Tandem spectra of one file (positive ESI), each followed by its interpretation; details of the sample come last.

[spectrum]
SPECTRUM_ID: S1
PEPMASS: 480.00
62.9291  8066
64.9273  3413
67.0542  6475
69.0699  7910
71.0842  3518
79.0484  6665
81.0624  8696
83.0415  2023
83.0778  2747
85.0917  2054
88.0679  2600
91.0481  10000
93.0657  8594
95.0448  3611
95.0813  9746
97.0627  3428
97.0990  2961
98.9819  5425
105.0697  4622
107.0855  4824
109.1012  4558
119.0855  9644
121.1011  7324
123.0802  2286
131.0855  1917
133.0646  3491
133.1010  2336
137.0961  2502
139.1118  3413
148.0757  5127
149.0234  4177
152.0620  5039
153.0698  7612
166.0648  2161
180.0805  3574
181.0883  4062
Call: Low-mass fragments fit 139.1118 C9H15O+, 137.0961 C9H13O+, 133.1010 C10H13+, 133.0646 C9H9O+, 131.0855 C10H11+, 123.0802 C8H11O+, 121.1011 C9H13+, 119.0855 C9H11+, 109.1012 C8H13+, 107.0855 C8H11+, 105.0697 C8H9+, 69.0699 C5H9+, 67.0542 C5H7+. Elutes at 12.5 min.

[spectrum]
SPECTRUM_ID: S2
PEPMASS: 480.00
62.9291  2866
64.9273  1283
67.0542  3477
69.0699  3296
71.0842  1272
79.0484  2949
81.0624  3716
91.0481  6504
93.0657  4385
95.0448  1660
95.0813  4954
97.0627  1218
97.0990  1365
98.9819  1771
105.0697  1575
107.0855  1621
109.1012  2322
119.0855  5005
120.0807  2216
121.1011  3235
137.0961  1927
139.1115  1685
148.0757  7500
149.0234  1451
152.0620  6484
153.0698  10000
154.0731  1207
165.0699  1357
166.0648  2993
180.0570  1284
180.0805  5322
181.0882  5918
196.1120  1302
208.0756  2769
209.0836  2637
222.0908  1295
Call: Low-mass fragments fit 139.1115 C9H15O+, 137.0961 C9H13O+, 121.1011 C9H13+, 120.0807 C8H10N+, 119.0855 C9H11+, 109.1012 C8H13+, 107.0855 C8H11+, 105.0697 C8H9+, 69.0699 C5H9+, 67.0542 C5H7+. Commonly read as 120.0807 (phenylalanine immonium), though other structures fit. Elutes at 12.5 min.

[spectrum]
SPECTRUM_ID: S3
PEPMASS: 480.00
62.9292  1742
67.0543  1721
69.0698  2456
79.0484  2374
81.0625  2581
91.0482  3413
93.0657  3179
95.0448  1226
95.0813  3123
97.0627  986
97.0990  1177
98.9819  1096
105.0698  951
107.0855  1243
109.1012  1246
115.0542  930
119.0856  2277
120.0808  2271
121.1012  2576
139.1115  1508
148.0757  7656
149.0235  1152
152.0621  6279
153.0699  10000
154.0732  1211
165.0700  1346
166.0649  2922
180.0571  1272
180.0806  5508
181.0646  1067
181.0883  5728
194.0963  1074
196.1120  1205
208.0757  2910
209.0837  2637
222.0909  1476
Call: Low-mass fragments fit 139.1115 C9H15O+, 121.1012 C9H13+, 120.0808 C8H10N+, 119.0856 C9H11+, 115.0542 C9H7+, 109.1012 C8H13+, 107.0855 C8H11+, 105.0698 C8H9+, 69.0698 C5H9+, 67.0543 C5H7+. Commonly read as 120.0808 (phenylalanine immonium), though other structures fit. Elutes at 12.5 min.

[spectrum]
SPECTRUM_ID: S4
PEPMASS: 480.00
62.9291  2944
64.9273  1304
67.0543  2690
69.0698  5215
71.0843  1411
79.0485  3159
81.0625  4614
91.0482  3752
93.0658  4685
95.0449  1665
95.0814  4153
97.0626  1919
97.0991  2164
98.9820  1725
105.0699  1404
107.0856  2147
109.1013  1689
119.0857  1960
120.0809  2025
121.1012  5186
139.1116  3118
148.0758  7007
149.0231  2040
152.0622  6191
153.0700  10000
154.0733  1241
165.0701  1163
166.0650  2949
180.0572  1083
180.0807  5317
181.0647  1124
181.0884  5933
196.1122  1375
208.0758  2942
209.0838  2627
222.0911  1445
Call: Low-mass fragments fit 165.0701 C13H9+, 149.0231 C8H5O3+, 139.1116 C9H15O+, 121.1012 C9H13+, 120.0809 C8H10N+, 119.0857 C9H11+, 109.1013 C8H13+, 107.0856 C8H11+, 105.0699 C8H9+, 69.0698 C5H9+, 67.0543 C5H7+. Commonly read as 149.0231 (phthalate), 120.0809 (phenylalanine immonium), though other structures fit. Elutes at 12.5 min.

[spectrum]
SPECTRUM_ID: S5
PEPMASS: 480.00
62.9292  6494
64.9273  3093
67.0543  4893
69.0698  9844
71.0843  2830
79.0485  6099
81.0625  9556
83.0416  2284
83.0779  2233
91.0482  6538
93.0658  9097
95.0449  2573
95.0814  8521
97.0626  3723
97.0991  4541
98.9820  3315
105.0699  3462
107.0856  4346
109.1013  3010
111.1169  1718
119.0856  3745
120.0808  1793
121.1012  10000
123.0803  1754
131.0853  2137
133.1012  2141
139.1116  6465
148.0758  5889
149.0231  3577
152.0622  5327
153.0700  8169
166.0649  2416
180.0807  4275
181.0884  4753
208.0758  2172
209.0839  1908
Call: Low-mass fragments fit 149.0231 C8H5O3+, 139.1116 C9H15O+, 133.1012 C10H13+, 131.0853 C10H11+, 123.0803 C8H11O+, 121.1012 C9H13+, 120.0808 C8H10N+, 119.0856 C9H11+, 111.1169 C8H15+, 109.1013 C8H13+, 107.0856 C8H11+, 105.0699 C8H9+, 69.0698 C5H9+, 67.0543 C5H7+. Commonly read as 149.0231 (phthalate), 120.0808 (phenylalanine immonium), though other structures fit. Elutes at 12.6 min.

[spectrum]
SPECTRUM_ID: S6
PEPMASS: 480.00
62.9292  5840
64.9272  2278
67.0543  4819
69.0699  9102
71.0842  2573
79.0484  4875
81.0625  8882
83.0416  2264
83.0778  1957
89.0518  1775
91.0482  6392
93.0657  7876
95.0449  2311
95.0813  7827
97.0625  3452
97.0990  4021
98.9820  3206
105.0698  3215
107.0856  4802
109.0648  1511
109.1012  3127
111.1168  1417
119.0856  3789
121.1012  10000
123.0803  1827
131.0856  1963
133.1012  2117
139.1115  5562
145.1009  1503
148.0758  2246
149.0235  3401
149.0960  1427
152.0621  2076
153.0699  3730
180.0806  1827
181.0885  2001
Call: Low-mass fragments fit 149.0960 C10H13O+, 145.1009 C11H13+, 139.1115 C9H15O+, 133.1012 C10H13+, 131.0856 C10H11+, 123.0803 C8H11O+, 121.1012 C9H13+, 119.0856 C9H11+, 111.1168 C8H15+, 109.1012 C8H13+, 109.0648 C7H9O+, 107.0856 C8H11+, 105.0698 C8H9+, 69.0699 C5H9+, 67.0543 C5H7+. Elutes at 12.6 min.

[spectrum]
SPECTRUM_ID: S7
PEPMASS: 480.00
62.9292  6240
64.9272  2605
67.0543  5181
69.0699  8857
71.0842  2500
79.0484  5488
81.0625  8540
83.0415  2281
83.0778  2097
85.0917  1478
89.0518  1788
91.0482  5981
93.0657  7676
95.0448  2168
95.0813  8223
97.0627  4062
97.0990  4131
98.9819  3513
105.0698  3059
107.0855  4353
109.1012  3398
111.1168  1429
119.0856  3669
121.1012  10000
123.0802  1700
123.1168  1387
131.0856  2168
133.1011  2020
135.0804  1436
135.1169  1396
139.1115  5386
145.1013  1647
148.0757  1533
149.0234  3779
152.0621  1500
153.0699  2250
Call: Low-mass fragments fit 145.1013 C11H13+, 139.1115 C9H15O+, 135.1169 C10H15+, 135.0804 C9H11O+, 133.1011 C10H13+, 131.0856 C10H11+, 123.1168 C9H15+, 123.0802 C8H11O+, 121.1012 C9H13+, 119.0856 C9H11+, 111.1168 C8H15+, 109.1012 C8H13+, 107.0855 C8H11+, 105.0698 C8H9+, 69.0699 C5H9+, 67.0543 C5H7+. Elutes at 12.6 min.

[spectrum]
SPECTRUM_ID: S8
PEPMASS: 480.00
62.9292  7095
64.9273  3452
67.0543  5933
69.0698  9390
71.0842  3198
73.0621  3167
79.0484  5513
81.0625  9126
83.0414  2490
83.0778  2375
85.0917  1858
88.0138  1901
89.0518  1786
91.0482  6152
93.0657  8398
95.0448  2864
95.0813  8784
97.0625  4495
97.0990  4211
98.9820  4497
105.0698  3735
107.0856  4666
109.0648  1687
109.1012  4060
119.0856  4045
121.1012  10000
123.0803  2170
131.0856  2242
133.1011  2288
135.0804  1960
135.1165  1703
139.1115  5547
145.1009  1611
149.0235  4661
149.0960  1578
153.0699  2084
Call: Low-mass fragments fit 149.0960 C10H13O+, 145.1009 C11H13+, 139.1115 C9H15O+, 135.1165 C10H15+, 135.0804 C9H11O+, 133.1011 C10H13+, 131.0856 C10H11+, 123.0803 C8H11O+, 121.1012 C9H13+, 119.0856 C9H11+, 109.1012 C8H13+, 109.0648 C7H9O+, 107.0856 C8H11+, 105.0698 C8H9+, 69.0698 C5H9+, 67.0543 C5H7+. Elutes at 12.6 min.

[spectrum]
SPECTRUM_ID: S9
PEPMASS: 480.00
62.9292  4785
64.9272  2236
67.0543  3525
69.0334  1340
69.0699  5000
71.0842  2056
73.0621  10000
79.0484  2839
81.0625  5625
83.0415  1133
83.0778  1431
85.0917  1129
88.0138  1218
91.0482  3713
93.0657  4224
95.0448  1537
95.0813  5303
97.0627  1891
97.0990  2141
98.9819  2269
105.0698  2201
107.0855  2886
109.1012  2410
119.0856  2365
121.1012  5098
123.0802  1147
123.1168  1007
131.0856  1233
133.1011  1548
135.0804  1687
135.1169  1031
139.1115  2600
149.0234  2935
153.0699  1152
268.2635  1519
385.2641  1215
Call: Low-mass fragments fit 139.1115 C9H15O+, 135.1169 C10H15+, 135.0804 C9H11O+, 133.1011 C10H13+, 131.0856 C10H11+, 123.1168 C9H15+, 123.0802 C8H11O+, 121.1012 C9H13+, 119.0856 C9H11+, 109.1012 C8H13+, 107.0855 C8H11+, 105.0698 C8H9+, 69.0699 C5H9+, 69.0334 C4H5O+, 67.0543 C5H7+. Elutes at 12.6 min.

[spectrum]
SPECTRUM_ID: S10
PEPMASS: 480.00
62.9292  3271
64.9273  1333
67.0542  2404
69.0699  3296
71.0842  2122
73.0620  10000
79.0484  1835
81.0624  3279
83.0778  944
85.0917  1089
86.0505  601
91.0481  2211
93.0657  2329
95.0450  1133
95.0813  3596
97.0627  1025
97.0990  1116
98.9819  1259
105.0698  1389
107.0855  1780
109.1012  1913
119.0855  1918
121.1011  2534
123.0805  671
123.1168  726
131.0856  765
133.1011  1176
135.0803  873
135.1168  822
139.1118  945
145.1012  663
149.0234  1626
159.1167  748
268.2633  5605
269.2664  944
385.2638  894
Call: Low-mass fragments fit 159.1167 C12H15+, 145.1012 C11H13+, 139.1118 C9H15O+, 135.1168 C10H15+, 135.0803 C9H11O+, 133.1011 C10H13+, 131.0856 C10H11+, 123.1168 C9H15+, 123.0805 C8H11O+, 121.1011 C9H13+, 119.0855 C9H11+, 109.1012 C8H13+, 107.0855 C8H11+, 105.0698 C8H9+, 69.0699 C5H9+, 67.0542 C5H7+. Elutes at 12.6 min.

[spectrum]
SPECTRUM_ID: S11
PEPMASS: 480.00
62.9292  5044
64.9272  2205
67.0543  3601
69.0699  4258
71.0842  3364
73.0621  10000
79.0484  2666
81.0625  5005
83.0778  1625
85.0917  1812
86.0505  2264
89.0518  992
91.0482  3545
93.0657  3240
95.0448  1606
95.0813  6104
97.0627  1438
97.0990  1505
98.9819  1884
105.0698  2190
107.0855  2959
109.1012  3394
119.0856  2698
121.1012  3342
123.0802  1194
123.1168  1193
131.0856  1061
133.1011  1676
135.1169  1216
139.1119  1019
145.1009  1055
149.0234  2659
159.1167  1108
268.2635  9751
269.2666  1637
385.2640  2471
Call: Low-mass fragments fit 159.1167 C12H15+, 145.1009 C11H13+, 139.1119 C9H15O+, 135.1169 C10H15+, 133.1011 C10H13+, 131.0856 C10H11+, 123.1168 C9H15+, 123.0802 C8H11O+, 121.1012 C9H13+, 119.0856 C9H11+, 109.1012 C8H13+, 107.0855 C8H11+, 105.0698 C8H9+, 69.0699 C5H9+, 67.0543 C5H7+. Elutes at 12.6 min.

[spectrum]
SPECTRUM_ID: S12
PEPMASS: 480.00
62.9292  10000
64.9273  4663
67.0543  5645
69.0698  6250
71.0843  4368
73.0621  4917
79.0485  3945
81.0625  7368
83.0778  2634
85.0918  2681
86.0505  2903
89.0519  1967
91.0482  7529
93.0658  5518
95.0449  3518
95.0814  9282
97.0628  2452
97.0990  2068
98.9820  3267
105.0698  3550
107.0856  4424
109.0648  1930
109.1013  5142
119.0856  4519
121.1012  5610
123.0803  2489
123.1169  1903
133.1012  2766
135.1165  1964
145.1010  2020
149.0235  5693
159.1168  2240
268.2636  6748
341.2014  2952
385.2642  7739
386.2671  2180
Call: Low-mass fragments fit 159.1168 C12H15+, 145.1010 C11H13+, 135.1165 C10H15+, 133.1012 C10H13+, 123.1169 C9H15+, 123.0803 C8H11O+, 121.1012 C9H13+, 119.0856 C9H11+, 109.1013 C8H13+, 109.0648 C7H9O+, 107.0856 C8H11+, 105.0698 C8H9+, 69.0698 C5H9+, 67.0543 C5H7+. Elutes at 12.6 min.

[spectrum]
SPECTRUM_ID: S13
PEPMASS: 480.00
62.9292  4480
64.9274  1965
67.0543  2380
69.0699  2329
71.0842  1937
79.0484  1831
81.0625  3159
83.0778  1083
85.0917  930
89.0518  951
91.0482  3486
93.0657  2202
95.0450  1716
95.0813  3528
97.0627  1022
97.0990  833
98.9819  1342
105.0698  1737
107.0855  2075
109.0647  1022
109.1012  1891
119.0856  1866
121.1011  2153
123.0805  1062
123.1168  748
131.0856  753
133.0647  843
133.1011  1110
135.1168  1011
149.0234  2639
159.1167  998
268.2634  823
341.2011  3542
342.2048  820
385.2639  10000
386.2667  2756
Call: Low-mass fragments fit 159.1167 C12H15+, 135.1168 C10H15+, 133.1011 C10H13+, 131.0856 C10H11+, 123.1168 C9H15+, 123.0805 C8H11O+, 121.1011 C9H13+, 119.0856 C9H11+, 109.1012 C8H13+, 109.0647 C7H9O+, 107.0855 C8H11+, 105.0698 C8H9+, 69.0699 C5H9+, 67.0543 C5H7+. Elutes at 12.6 min.

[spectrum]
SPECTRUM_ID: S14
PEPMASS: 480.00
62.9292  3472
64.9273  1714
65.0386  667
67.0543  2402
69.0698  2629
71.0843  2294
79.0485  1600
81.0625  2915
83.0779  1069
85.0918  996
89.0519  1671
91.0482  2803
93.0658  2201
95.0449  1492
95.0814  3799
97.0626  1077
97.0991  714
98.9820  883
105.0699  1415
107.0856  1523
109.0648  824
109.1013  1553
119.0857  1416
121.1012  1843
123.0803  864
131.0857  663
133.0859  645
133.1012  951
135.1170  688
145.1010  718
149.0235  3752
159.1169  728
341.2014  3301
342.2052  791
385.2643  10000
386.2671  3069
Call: Low-mass fragments fit 159.1169 C12H15+, 145.1010 C11H13+, 135.1170 C10H15+, 133.1012 C10H13+, 133.0859 C6H13O3+, 131.0857 C10H11+, 123.0803 C8H11O+, 121.1012 C9H13+, 119.0857 C9H11+, 109.1013 C8H13+, 109.0648 C7H9O+, 107.0856 C8H11+, 105.0699 C8H9+, 69.0698 C5H9+, 67.0543 C5H7+, 65.0386 C5H5+. Elutes at 12.6 min.

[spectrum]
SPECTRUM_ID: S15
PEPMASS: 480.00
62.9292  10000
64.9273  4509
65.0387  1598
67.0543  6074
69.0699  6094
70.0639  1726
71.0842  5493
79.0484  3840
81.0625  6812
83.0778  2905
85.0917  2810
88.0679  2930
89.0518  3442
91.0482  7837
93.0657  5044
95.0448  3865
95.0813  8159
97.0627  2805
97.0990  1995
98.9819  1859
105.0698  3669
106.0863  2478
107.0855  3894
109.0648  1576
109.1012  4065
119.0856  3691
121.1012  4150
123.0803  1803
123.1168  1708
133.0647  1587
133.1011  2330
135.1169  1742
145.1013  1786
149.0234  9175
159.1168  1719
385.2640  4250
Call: Low-mass fragments fit 159.1168 C12H15+, 145.1013 C11H13+, 135.1169 C10H15+, 133.1011 C10H13+, 123.1168 C9H15+, 123.0803 C8H11O+, 121.1012 C9H13+, 119.0856 C9H11+, 109.1012 C8H13+, 109.0648 C7H9O+, 107.0855 C8H11+, 106.0863 C4H12NO2+, 105.0698 C8H9+, 69.0699 C5H9+, 67.0543 C5H7+, 65.0387 C5H5+. Elutes at 12.7 min.

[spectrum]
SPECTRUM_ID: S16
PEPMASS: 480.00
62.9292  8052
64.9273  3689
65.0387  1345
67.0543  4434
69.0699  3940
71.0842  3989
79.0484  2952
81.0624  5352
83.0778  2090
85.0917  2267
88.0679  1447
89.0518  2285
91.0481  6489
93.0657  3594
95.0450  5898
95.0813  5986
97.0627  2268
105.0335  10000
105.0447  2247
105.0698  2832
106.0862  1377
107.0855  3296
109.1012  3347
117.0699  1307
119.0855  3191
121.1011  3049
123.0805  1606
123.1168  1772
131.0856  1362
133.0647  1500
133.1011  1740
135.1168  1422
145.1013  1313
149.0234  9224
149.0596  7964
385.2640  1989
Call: Low-mass fragments fit 145.1013 C11H13+, 135.1168 C10H15+, 133.1011 C10H13+, 131.0856 C10H11+, 123.1168 C9H15+, 123.0805 C8H11O+, 121.1011 C9H13+, 119.0855 C9H11+, 117.0699 C9H9+, 109.1012 C8H13+, 107.0855 C8H11+, 106.0862 C4H12NO2+, 105.0698 C8H9+, 105.0447 C6H5N2+, 69.0699 C5H9+, 67.0543 C5H7+, 65.0387 C5H5+. Elutes at 12.7 min.

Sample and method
Organism listed for the study: Water
This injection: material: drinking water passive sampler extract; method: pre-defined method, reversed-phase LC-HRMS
